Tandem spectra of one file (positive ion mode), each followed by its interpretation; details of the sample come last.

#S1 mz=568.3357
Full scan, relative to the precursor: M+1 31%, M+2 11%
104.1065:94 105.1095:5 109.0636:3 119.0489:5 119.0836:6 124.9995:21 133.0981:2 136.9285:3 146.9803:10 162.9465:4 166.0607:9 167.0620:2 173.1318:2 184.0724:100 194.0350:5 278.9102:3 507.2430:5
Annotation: Likely formula C30H50NO7P ([M+H]+, ion C30H51NO7P+). Likely class: Glycerophospholipids. Confidence 0.82. tR 514 s. CE 43.
Fragment ions: 104.1065 C5H14NO+; 119.0489 C8H7O+; 124.9995 C2H6O4P+; 184.0724 C5H15NO4P+

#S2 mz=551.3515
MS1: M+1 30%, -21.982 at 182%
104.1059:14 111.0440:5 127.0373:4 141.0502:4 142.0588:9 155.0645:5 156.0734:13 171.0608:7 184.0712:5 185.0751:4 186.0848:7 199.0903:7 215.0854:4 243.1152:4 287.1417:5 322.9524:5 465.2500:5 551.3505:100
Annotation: Small ions: 111.0440 C6H7O2+, 104.1059 C5H14NO+. Possible markers: 104.1059 (choline). tR 525 s. CE 42.

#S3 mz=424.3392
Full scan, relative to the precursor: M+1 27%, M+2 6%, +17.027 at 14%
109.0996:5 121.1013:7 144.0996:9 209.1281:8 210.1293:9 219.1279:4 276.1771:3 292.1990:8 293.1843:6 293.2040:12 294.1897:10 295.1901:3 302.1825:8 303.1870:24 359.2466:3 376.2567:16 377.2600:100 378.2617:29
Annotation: Tentative composition C25H46NO4+. This scan alone may not settle the call. Much of the strong signal is not assigned to this ion. tR 518 s. CE 31.

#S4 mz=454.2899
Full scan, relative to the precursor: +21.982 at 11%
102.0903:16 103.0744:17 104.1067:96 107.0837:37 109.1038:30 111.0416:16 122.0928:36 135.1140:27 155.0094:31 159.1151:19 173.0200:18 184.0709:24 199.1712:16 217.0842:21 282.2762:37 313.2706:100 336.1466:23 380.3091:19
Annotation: Tentative composition C21H45NO7P+. tR 518 s. CE 34.

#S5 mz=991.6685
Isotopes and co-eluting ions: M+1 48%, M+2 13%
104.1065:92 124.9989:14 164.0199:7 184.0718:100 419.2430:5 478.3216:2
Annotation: Tentative composition C48H101N2O14P2+. Confidence 0.71. tR 517 s. CE 77.
Fragment ions: 104.1065 C5H14NO+; 124.9989 C2H6O4P+; 184.0718 C5H15NO4P+; 419.2430 C23H36N2O3P+

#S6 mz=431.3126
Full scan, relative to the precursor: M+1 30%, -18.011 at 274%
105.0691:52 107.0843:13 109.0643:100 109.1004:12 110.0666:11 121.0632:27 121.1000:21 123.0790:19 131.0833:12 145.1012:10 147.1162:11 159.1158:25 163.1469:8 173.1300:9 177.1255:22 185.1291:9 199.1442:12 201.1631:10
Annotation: Likely formula C27H42O4 ([M+H]+, ion C27H43O4+). Likely class: Steroids and steroid derivatives. Confidence 0.79. tR 505 s. CE 32.
Fragment ions: 105.0691 C8H9+; 107.0843 C8H11+; 109.0643 C7H9O+; 109.1004 C8H13+; 121.0632 C8H9O+; 121.1000 C9H13+; 123.0790 C8H11O+; 145.1012 C11H13+; 147.1162 C11H15+; 159.1158 C12H15+; 163.1469 C12H19+; 177.1255 C12H17O+; 201.1631 C15H21+

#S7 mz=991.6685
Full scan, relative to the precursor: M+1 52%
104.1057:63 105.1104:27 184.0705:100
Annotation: Tentative composition C48H101N2O14P2+. This ion alone may not settle the call. tR 527 s. CE 77.

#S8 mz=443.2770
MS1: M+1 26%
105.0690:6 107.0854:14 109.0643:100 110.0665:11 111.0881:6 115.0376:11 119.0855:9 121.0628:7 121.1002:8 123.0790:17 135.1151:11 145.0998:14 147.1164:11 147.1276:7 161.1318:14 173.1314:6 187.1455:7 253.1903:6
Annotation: Tentative composition C27H39O5+. Likely class: Steroids and steroid derivatives. Confidence 0.83. tR 502 s. CE 33.
Fragment ions: 105.0690 C8H9+; 107.0854 C8H11+; 109.0643 C7H9O+; 115.0376 C5H7O3+; 119.0855 C9H11+; 121.1002 C9H13+; 123.0790 C8H11O+; 135.1151 C10H15+; 145.0998 C11H13+; 147.1164 C11H15+; 161.1318 C12H17+; 173.1314 C13H17+

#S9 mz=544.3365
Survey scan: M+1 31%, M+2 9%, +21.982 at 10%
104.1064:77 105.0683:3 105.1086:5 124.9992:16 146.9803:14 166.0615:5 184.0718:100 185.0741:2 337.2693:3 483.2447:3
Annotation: Probably LPC 20:4, C28H50NO7P, as [M+H]+. Confidence 0.78. tR 502 s. CE 41.
Fragment ions: 104.1064 C5H14NO+; 124.9992 C2H6O4P+; 166.0615 C5H13NO3P+; 184.0718 C5H15NO4P+

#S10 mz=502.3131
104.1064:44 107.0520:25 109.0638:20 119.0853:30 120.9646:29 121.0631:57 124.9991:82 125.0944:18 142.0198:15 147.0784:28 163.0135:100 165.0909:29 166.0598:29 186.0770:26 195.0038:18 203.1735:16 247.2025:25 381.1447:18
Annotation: Small ions: 119.0853 C9H11+, 104.1064 C5H14NO+. Possible markers: 104.1064 (choline). tR 515 s. CE 38.

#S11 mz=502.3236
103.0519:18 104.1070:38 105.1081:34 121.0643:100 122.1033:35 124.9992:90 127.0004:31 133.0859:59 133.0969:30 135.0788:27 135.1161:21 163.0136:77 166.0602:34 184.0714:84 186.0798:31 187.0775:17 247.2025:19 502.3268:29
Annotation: Tentative composition C24H50NNaO6P+. The call may need more than this one scan. Confidence 0.61. The spectrum may be mixed. tR 525 s. CE 38.
Fragment ions: 104.1070 C5H14NO+; 121.0643 C8H9O+; 135.0788 C9H11O+; 135.1161 C10H15+; 247.2025 C15H28NaO+; 502.3268 precursor

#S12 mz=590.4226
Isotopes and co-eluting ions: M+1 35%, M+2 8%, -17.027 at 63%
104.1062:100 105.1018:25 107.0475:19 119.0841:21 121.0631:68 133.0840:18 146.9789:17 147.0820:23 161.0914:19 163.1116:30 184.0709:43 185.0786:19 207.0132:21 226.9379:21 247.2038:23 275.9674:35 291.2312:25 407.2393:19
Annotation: Small ions: 161.0914 C6H13N2O3+, 105.1018 C4H13N2O+, 104.1062 C5H14NO+. Possible markers: 104.1062 (choline). tR 524 s. CE 45.

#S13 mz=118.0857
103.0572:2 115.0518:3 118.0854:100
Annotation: Composition C5H12NO2+; not identified further. This scan alone may not settle the call. tR 502 s. CE 7.

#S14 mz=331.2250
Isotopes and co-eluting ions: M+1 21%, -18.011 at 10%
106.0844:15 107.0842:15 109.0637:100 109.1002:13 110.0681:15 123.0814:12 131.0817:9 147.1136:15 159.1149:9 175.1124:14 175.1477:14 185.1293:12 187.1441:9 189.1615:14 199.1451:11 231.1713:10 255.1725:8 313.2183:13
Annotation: Likely hydroxyprogesterone, CC(=O)C1(O)CCC2C3CCC4=CC(=O)CCC4(C)C3CCC21C or a close isomer (C21H30O3, [M+H]+). Likely class: Steroids and steroid derivatives. This scan alone may not settle the call. Confidence 0.75. tR 505 s. CE 24.
Fragment ions: 107.0842 C8H11+; 109.0637 C7H9O+; 109.1002 C8H13+; 159.1149 C12H15+; 175.1477 C13H19+; 255.1725 C18H23O+ (loss of C3H8O2)
Candidates for C21H30O3 [M+H]+, with the chance of each: hydroxyprogesterone, CC(=O)C1(O)CCC2C3CCC4=CC(=O)CCC4(C)C3CCC21C 0.40; 16alpha-hydroxyprogesterone, CC(=O)C1C(O)CC2C3CCC4=CC(=O)CCC4(C)C3CCC21C 0.14; 21-hydroxyprogesterone64-85-7, CC12CCC(=O)C=C1CCC1C2CCC2(C)C(C(=O)CO)CCC12 0.07; CC(=O)C1(O)CC(C)C2C3CCC4=CC(=O)CCC4C3CCC21C 0.06; CC(=O)C1CCC2(O)C3CCC4=CC(=O)CCC4(C)C3CCC12C 0.05; other 0.28

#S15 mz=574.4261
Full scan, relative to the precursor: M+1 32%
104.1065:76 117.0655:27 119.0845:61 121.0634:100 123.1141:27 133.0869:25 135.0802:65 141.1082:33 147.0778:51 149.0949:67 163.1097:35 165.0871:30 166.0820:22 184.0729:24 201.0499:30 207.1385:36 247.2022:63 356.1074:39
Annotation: Small ions: 149.0949 C10H13O+, 135.0802 C9H11O+, 119.0845 C9H11+, 117.0655 C4H9N2O2+, 104.1065 C5H14NO+. Possible markers: 104.1065 (choline). tR 529 s. CE 43.

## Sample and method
Organism: Homo sapiens
Acquired on: Agilent 6550 QTOF
Clinical group: unexplained infertility
Method: RPLC positive mode
Material: follicular fluid
Sample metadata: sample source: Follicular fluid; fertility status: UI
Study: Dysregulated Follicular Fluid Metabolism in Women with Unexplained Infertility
